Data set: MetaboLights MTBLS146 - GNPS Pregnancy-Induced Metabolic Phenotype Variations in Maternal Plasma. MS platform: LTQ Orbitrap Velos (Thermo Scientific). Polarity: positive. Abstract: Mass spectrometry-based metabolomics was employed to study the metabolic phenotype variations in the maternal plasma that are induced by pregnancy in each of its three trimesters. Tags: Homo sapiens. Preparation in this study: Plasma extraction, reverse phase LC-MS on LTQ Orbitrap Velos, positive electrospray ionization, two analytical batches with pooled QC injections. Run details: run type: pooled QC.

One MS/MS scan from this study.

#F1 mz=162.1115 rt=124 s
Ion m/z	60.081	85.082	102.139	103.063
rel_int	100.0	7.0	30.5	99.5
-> Best ion formula, uncertain: C7H16NO3+. A better scan would help confirm this. (p = 0.82).
Annotated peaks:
- 60.081 C3H10N+ (C4H6O3 lost)
